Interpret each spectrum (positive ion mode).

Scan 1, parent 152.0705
dominant (> 50 %): 152.0707 [precursor]; 110.0602 [C6H8NO+ (C2H2O lost)] | major (15–50 %): 134.0601 [C8H8NO+ (H2O lost)]; 123.0807; 107.0858; 107.0493 [C7H7O+ (CH3NO lost)]; 105.0337 [C7H5O+ (CH5NO lost)]; 95.0129 [C5H3O2+ (C3H7N lost)]; 93.0701 [C7H9+ (CHNO2 lost)]; 88.0234; 88.0045 | minor (4–15 %): 97.0286 [C5H5O2+ (C3H5N lost)]; 95.0857; 79.0545 [C6H7+ (C2H3NO2 lost)]
Best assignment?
Likely formula C8H9NO2 ([M+H]+, ion C8H10NO2+). Confidence 0.81. Eluted at 254 s.
Candidates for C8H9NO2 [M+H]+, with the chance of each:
  Acetaminophen, CC(=O)Nc1ccc(O)cc1 (0.22)
  other (0.78)

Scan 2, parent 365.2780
dominant (> 50 %): 365.2765 [precursor] | major (15–50 %): 307.2720 [C17H36N2NaO+ (C2H2O2 lost)]; 262.2144 [C15H29NNaO+]; 240.2326 [C15H30NO+]; 126.0525 [C4H9NNaO2+]; 87.0442 [C4H7O2+] | minor (4–15 %): 150.8946; 145.0848; 138.0551 [C7H8NO2+]; 99.0808 [C6H11O+]; 81.0701 [C6H9+]; 69.9430; 59.0497 [C3H7O+]; 57.0704 [C4H9+]
Which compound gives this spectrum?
Likely Lauramidopropyl betaine, CCCCCCCCCCCC(=O)NCCC[N+](C)(C)CC(=O)[O-] or a close isomer (C19H38N2O3, [M+Na]+). Likely class: Carboxylic acids and derivatives. Confidence 0.89. Eluted at 256 s.
Candidates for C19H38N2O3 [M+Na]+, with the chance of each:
  Lauramidopropyl betaine, CCCCCCCCCCCC(=O)NCCC[N+](C)(C)CC(=O)[O-] (0.89)
  other (0.11)

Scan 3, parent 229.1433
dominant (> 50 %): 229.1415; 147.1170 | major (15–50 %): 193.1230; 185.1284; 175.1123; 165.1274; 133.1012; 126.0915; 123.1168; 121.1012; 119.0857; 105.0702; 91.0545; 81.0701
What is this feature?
Losses from the precursor: 2 H2O to 193.1230, 3 H2O to 175.1123, CH2O2 + H2O to 165.1274. Low-mass fragments fit 165.1274 C11H17O+, 123.1168 C9H15+, 121.1012 C9H13+, 81.0701 C6H9+. No formula scored well. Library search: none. Eluted at 262 s.

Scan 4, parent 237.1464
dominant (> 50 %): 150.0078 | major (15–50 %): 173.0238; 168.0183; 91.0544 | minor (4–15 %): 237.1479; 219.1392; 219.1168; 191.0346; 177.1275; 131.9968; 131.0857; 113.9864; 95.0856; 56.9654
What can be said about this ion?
Best ion formula, uncertain: C12H22NaO3+. The call may need more than this one scan. Much of the strong signal is not assigned to this ion. Eluted at 267 s.

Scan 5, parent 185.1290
dominant (> 50 %): 126.0915 [C7H12NO+ (C2H5NO lost)] | major (15–50 %): 185.1287 [precursor]; 125.1075 [C7H13N2+ (C2H4O2 lost)]; 84.9599 | minor (4–15 %): 162.0077; 143.1181 [C7H15N2O+ (C2H2O lost)]; 102.9704; 100.0758 [C5H10NO+ (C4H7NO lost)]; 98.0602 [C5H8NO+ (C4H9NO lost)] | trace (≤ 4 %): 143.9970; 127.0948; 121.1013; 109.0650; 83.0857
Which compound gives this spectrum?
Likely formula C9H16N2O2 ([M+H]+, ion C9H17N2O2+). Confidence 0.78. Eluted at 262 s.
Candidates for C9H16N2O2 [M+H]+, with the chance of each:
  N-[3-(2-oxopyrrolidin-1-yl)propyl]acetamide, CC(=O)NCCCN1CCCC1=O (0.34)
  other (0.66)

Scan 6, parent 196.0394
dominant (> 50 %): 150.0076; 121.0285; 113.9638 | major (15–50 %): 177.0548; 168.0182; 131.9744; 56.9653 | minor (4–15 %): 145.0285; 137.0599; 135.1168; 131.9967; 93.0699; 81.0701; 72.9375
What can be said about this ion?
Likely calcium adduct ion: CaC6H10N3O2+. Confidence 0.67. Eluted at 241 s.

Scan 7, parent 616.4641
dominant (> 50 %): 59.0497 [C3H7O+] | major (15–50 %): 117.0911 [C6H13O2+] | minor (4–15 %): 233.1754 [C12H25O4+]; 175.1332 [C9H19O3+]; 57.0341 [C3H5O+] | trace (≤ 4 %): 447.3489; 115.0757
Annotation?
Likely PPG (10), CC(O)COC(C)COC(C)COC(C)COC(C)COC(C)COC(C)COC(C)COC(C)COC(C)CO (C30H62O11, [M+NH4]+). Likely class: Organooxygen compounds. Confidence 0.81. Eluted at 267 s.
Candidates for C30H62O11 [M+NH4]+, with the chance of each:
  PPG (10), CC(O)COC(C)COC(C)COC(C)COC(C)COC(C)COC(C)COC(C)COC(C)COC(C)CO (0.81)
  CC(O)COC(C)COC(C)COC(C)COC(C)COCC(C)OCC(C)OCC(C)OCC(C)OCC(C)O (0.06)
  other (0.13)

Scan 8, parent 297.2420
dominant (> 50 %): 250.9388; 232.9284 | major (15–50 %): 279.2317 [C18H31O2+ (H2O lost)]; 204.9338; 176.9384; 135.1167 [C10H15+]; 121.1013 [C9H13+]; 113.0963 [C7H13O+]; 109.1014 [C8H13+]; 95.0857 [C7H11+]; 84.9599; 81.0702 [C6H9+]; 67.0547 [C5H7+]; 57.0705 [C4H9+]
Which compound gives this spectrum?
Ion formula C18H33O3+; adduct and structure open. Confidence 0.97. Eluted at 263 s.

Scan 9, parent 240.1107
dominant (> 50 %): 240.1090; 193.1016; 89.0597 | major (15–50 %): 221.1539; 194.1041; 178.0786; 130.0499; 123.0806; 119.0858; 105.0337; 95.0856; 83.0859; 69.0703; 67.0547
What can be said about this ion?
Low-mass fragments fit 123.0806 C8H11O+, 119.0858 C9H11+, 95.0856 C7H11+, 89.0597 C4H9O2+, 83.0859 C6H11+, 69.0703 C5H9+, 67.0547 C5H7+. No formula scored well. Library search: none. Eluted at 247 s.

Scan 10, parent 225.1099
dominant (> 50 %): 225.1117 [precursor]; 162.0077; 161.0966 [C11H13O+ (CH2O2 + H2O lost)]; 151.0391 [C8H7O3+ (C4H10O lost)]; 84.9598; 69.0704 [C5H9+] | major (15–50 %): 207.1011 [C12H15O3+ (H2O lost)]; 189.0909 [C12H13O2+ (2 H2O lost)]; 165.0911 [C10H13O2+ (C2H4O2 lost)]; 147.0808 [C10H11O+ (C2H6O3 lost)]; 143.9971; 141.9586; 119.0859 [C9H11+]; 113.9638
What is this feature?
Best ion formula, uncertain: C12H17O4+. Confidence 0.83. Eluted at 248 s.

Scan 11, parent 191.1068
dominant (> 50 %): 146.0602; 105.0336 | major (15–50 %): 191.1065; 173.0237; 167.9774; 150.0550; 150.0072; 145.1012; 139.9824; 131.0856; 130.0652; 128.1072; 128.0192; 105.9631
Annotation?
Best ion formula, uncertain: C12H15O2+. Much of the strong signal is not assigned to this ion. Eluted at 241 s.

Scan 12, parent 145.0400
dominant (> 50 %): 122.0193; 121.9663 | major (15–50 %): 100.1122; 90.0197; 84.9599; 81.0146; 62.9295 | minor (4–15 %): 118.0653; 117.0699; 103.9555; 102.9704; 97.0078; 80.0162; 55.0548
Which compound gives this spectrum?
No formula scored well. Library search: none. Eluted at 253 s.

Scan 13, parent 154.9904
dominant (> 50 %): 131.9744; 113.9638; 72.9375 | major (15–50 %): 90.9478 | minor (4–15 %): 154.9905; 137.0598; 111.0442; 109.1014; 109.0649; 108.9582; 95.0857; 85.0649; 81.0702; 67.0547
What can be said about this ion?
Likely inorganic or metal-containing ion. Confidence 0.80. Eluted at 265 s.

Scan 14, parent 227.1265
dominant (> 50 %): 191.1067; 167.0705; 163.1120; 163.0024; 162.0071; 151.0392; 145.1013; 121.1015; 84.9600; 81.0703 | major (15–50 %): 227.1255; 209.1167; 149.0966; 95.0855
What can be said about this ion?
Losses from the precursor: H2O to 209.1167. Low-mass fragments fit 163.1120 C11H15O+, 149.0966 C10H13O+, 121.1015 C9H13+, 95.0855 C7H11+, 81.0703 C6H9+. No formula scored well. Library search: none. Eluted at 241 s.

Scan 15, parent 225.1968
dominant (> 50 %): 225.1965 [precursor] | major (15–50 %): 162.0077; 100.1122 [C6H14N+] | minor (4–15 %): 161.0964; 151.0391; 143.9970; 143.1182 [C7H15N2O+ (C6H10 lost)]; 84.9600; 83.0857 [C6H11+]; 69.0703 [C5H9+]; 61.0402 | trace (≤ 4 %): 189.0911; 129.0653; 91.0545 [C7H7+]
What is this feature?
[M+H]+ of C13H24N2O; best candidate, uncertain: Dicyclohexylurea, O=C(NC1CCCCC1)NC1CCCCC1. Confidence 0.65. Eluted at 251 s.
Candidates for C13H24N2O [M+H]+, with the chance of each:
  Dicyclohexylurea, O=C(NC1CCCCC1)NC1CCCCC1 (0.65)
  other (0.35)

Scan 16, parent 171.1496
dominant (> 50 %): 171.1493 [precursor]; 105.0336; 89.0711 [C3H9N2O+ (C6H10 lost)] | major (15–50 %): 150.0077; 130.0502; 100.0757 [C5H10NO+ (C4H9N lost)]; 97.1013 [C7H13+ (C2H6N2O lost)]; 97.0650 [C6H9O+ (C3H10N2 lost)]; 95.0128; 88.9528; 84.0446 [C4H6NO+ (C5H13N lost)]; 83.0858 [C6H11+ (C3H8N2O lost)]; 72.0448 [C3H6NO+ (C6H13N lost)]; 55.0548 [C4H7+]
What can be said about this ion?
Likely formula C9H18N2O ([M+H]+, ion C9H19N2O+). This scan alone may not settle the call. Confidence 0.84. Eluted at 259 s.

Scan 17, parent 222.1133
dominant (> 50 %): 105.0337 [C7H5O+] | major (15–50 %): 222.1123 [precursor]; 181.0722; 106.0371 | minor (4–15 %): 180.0655 [C9H10NO3+ (C3H6 lost)]; 178.1227 [C11H16NO+ (CO2 lost)]; 161.1328; 119.0494 [C8H7O+]; 91.0545 [C7H7+]; 58.0657 [C3H8N+] | trace (≤ 4 %): 163.0391; 149.0234; 121.0648; 119.0858
Identity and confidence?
Best ion formula, uncertain: C12H16NO3+. This scan alone may not settle the call. Confidence 0.84. Eluted at 246 s.
Candidates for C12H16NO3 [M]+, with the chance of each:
  C[N+](C)(C)CC(=O)c1ccc(C(=O)O)cc1 (in silico) (0.08)
  C[N+](C)(C)C(C(=O)O)C(=O)c1ccccc1 (in silico) (0.07)
  other (0.85)

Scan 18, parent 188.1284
dominant (> 50 %): 100.0758 [C5H10NO+ (C4H8O2 lost)] | major (15–50 %): 161.0969; 145.1337; 129.0700; 129.0550 [C6H9O3+ (C3H9N lost)]; 125.0964 [C8H13O+ (CH5NO2 lost)]; 123.0805 [C8H11O+ (CH7NO2 lost)]; 109.1014 [C8H13+ (CH5NO3 lost)]; 97.1014 [C7H13+ (C2H5NO3 lost)]; 95.0855 [C7H11+ (C2H7NO3 lost)]; 88.0216; 84.9599; 83.0857 [C6H11+]; 81.0702 [C6H9+]
Which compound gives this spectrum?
Best ion formula, uncertain: C9H18NO3+. Confidence 0.85. Eluted at 251 s.

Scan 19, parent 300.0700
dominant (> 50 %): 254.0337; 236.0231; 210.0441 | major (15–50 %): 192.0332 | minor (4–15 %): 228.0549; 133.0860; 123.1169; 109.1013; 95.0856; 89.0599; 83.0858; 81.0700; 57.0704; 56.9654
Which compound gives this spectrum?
Low-mass fragments fit 133.0860 C6H13O3+, 95.0856 C7H11+, 89.0599 C4H9O2+, 83.0858 C6H11+, 81.0700 C6H9+, 57.0704 C4H9+. No formula scored well. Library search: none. Eluted at 250 s.

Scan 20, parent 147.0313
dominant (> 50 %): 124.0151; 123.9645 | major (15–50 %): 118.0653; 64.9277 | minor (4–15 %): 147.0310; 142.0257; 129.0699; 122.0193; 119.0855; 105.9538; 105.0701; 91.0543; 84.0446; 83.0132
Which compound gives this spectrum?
Low-mass fragments fit 84.0446 C4H6NO+, 83.0132 C4H3O2+. No formula scored well. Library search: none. Eluted at 245 s.

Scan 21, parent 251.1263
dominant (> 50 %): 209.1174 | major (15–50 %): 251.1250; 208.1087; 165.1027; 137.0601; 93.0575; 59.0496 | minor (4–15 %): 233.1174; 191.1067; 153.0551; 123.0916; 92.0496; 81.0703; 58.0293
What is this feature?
Low-mass fragments fit 137.0601 C8H9O2+, 123.0916 C7H11N2+, 92.0496 C6H6N+, 81.0703 C6H9+, 59.0496 C3H7O+, 58.0293 C2H4NO+. No formula scored well. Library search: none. Eluted at 262 s.

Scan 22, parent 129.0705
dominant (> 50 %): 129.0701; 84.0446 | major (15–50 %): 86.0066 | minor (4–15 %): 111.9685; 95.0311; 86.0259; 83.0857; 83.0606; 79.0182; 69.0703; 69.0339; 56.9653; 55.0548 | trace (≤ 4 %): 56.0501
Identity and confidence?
Best ion formula, uncertain: C10H9+. Much of the strong signal is not assigned to this ion. Eluted at 244 s.

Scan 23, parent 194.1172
dominant (> 50 %): 194.1178 [precursor]; 135.0441 [C8H7O2+ (C3H9N lost)] | major (15–50 %): 177.0547; 105.0336 [C7H5O+ (C4H11NO lost)]; 91.0544 [C7H7+]; 58.0657 [C3H8N+] | minor (4–15 %): 153.0547; 147.1172; 145.0286; 135.1167 [C10H15+ (CHNO2 lost)]; 133.1014 [C10H13+ (CH3NO2 lost)]; 119.0492 [C8H7O+ (C3H9NO lost)]; 105.0700 [C8H9+ (C3H7NO2 lost)]; 93.0700 [C7H9+]
Identity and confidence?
Best ion formula, uncertain: C11H16NO2+. Confidence 0.57. Eluted at 253 s.

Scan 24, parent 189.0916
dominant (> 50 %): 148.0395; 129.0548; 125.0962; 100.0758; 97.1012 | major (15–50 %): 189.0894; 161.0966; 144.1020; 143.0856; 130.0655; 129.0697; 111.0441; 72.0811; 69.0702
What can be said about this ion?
Best ion formula, uncertain: C12H13O2+. This scan alone may not settle the call. Eluted at 242 s.

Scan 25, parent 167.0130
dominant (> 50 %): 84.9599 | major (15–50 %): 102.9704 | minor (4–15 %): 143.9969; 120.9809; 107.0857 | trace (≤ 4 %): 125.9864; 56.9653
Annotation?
Likely inorganic or metal-containing ion. Confidence 0.80. Eluted at 258 s.

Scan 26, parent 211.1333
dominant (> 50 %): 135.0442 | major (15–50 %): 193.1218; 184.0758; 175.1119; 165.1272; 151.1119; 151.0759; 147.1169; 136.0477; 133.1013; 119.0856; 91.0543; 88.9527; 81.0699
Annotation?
Losses from the precursor: H2O to 193.1218, CH2O2 to 165.1272, C2H4O2 to 151.1119, CH2O2 + H2O to 147.1169. Low-mass fragments fit 151.1119 C10H15O+, 151.0759 C9H11O2+, 147.1169 C11H15+, 133.1013 C10H13+, 119.0856 C9H11+, 91.0543 C7H7+, 81.0699 C6H9+. No formula scored well. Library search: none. Eluted at 259 s.

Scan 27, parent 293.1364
dominant (> 50 %): 197.0811 [C10H13O4+ (C4H9NaO lost)] | major (15–50 %): 293.1366 [precursor]; 229.0397 | minor (4–15 %): 275.1296; 227.1196; 151.0762 [C9H11O2+]; 141.0914 [C8H13O2+]; 137.0597 [C8H9O2+]; 93.0697 [C7H9+]; 91.0543 [C7H7+]; 84.9603; 81.0701 [C6H9+] | trace (≤ 4 %): 53.0393
Best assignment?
Best ion formula, uncertain: C14H22NaO5+. This ion alone may not settle the call. Confidence 0.70. Eluted at 261 s.

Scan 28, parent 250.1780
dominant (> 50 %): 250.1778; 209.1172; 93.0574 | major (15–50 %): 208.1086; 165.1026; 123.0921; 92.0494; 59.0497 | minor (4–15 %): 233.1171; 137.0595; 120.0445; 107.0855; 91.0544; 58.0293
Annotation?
Ion formula C13H25NNaO2+; adduct and structure open. This ion alone may not settle the call. Eluted at 246 s.

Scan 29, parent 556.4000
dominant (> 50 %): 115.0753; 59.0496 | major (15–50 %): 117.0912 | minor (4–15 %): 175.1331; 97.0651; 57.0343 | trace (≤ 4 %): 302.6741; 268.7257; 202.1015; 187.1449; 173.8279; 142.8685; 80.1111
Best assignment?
Formula candidates: C34H54NO5+ (score 0.76, explains 66%). Assuming C34H54NO5+: fragments: 175.1331 C9H19O3+, 117.0912 C6H13O2+, 115.0753 C6H11O2+, 97.0651 C6H9O+, 59.0496 C3H7O+, 57.0343 C3H5O+. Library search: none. Eluted at 260 s.

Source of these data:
MS platform: Q Exactive
Method: C18 positive ESI, Q Exactive
Run type: blank
Study: Amerindians UrbanizationGradient
Keywords: feces, urine, skin, urban
